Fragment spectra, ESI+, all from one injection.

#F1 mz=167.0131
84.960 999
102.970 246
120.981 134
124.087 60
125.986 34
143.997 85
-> Likely inorganic or metal-containing ion. Estimated probability 0.80. Observed at 4.2 min.

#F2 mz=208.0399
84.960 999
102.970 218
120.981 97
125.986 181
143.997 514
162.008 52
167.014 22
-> Reads as calcium adduct ion (CaC7H10N3O2+). Estimated probability 0.80. Observed at 4.0 min.

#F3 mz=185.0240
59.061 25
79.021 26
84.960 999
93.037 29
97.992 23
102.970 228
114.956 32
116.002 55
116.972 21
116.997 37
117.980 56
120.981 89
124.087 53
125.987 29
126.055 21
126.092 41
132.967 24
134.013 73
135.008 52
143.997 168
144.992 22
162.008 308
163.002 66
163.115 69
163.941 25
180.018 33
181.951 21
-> Reads as calcium adduct ion (CaC5H9N2O3+). Estimated probability 0.93. Observed at 4.1 min.

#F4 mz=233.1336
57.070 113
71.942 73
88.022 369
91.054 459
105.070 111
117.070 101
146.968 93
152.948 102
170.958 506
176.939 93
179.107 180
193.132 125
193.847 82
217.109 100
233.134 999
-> Composition C18H17+; not identified further. A better scan would help confirm this. Observed at 4.0 min.

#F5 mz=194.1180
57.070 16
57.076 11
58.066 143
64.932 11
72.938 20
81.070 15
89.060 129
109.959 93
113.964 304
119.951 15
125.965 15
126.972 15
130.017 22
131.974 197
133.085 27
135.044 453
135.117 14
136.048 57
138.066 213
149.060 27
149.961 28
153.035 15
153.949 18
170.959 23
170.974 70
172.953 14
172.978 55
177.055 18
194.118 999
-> Tentative composition C11H16NO2+. May be an in-source fragment. Observed at 4.0 min.

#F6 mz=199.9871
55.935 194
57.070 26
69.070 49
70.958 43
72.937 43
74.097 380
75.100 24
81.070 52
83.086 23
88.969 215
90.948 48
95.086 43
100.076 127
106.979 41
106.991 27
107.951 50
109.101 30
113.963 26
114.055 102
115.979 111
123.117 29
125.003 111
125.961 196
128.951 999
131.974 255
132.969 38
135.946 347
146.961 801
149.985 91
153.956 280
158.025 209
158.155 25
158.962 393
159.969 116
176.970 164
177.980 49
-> Likely inorganic or metal-containing ion. Estimated probability 0.80. Observed at 4.0 min.

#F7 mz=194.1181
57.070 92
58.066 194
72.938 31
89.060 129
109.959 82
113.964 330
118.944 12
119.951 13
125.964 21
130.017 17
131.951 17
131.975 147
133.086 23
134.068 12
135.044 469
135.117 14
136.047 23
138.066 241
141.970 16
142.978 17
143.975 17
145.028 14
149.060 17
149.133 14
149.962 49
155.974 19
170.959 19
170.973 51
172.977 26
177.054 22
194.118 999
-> Ion C11H16NO2+, likely [M+H]+ of C11H15NO2; structure open. Observed at 4.2 min.

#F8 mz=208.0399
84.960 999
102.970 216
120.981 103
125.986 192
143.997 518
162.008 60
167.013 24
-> Reads as calcium adduct ion (CaC7H10N3O2+). Estimated probability 0.80. Observed at 4.2 min.

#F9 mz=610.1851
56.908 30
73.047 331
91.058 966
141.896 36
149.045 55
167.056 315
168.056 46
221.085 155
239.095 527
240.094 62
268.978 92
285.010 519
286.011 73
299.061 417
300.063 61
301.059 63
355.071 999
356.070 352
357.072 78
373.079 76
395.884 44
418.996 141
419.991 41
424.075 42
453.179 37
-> Likely siloxane background ion. Estimated probability 0.95. Observed at 4.1 min.

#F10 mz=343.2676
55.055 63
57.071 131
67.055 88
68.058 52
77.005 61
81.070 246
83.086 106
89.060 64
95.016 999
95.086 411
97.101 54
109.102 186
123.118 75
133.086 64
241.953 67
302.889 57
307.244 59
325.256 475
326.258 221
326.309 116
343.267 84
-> Tentative composition C20H39O2S+. Estimated probability 0.62. Observed at 4.1 min.
Assigned peaks: 343.267 precursor; 325.256 C20H37OS+ (loss of H2O); 307.244 C20H35S+ (loss of 2 H2O); 123.118 C9H15+; 109.102 C8H13+; 97.101 C7H13+; 95.086 C7H11+; 95.016 C2H7O2S+; 83.086 C6H11+; 81.070 C6H9+; 77.005 C2H5OS+; 67.055 C5H7+; 57.071 C4H9+; 55.055 C4H7+
Structure candidates for C20H38O2S [M+H]+, most likely first: CCCCCC=CCC=CCCCCCCCCS(=O)CCO (in silico), p=0.16; something else, p=0.84

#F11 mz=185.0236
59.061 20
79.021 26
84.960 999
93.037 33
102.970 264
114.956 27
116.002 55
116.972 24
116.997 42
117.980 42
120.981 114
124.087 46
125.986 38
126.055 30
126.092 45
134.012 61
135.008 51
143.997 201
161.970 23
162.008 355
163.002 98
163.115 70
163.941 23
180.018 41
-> Reads as calcium adduct ion (CaC5H9N2O3+). Estimated probability 0.93. Observed at 3.9 min.

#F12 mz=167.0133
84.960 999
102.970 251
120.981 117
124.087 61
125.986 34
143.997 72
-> Likely inorganic or metal-containing ion. Estimated probability 0.80. Observed at 4.1 min.

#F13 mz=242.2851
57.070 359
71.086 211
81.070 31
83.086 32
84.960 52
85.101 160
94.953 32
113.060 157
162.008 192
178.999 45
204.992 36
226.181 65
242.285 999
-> Composition C16H36N+; not identified further. A better scan would help confirm this. Estimated probability 0.96. Observed at 4.1 min.
Assigned peaks: 242.285 precursor; 85.101 C6H13+; 83.086 C6H11+; 71.086 C5H11+; 57.070 C4H9+

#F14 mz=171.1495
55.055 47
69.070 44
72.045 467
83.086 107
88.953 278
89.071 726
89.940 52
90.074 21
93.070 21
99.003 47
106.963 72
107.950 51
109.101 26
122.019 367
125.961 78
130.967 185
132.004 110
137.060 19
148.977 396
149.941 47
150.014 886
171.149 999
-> Tentative composition C9H19N2O+. A better scan would help confirm this. Observed at 4.0 min.

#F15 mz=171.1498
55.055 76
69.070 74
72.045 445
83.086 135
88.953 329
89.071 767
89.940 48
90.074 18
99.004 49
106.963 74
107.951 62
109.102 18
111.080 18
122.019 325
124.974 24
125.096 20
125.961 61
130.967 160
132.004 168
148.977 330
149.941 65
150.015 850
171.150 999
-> Composition C9H19N2O+; not identified further. A better scan would help confirm this. Observed at 4.1 min.

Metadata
Acquired on: Q Exactive
Preparation in this study: C18 reversed-phase UHPLC, Thermo Q Exactive, positive mode LC-MS/MS.
Sample metadata: material: standard mix; run type: standard; method: C18 RP UHPLC, positive LC-MS/MS, Q Exactive
Project: Kulomo-related molecule 94NPD1
Tags: kulomo, metabolite
Repository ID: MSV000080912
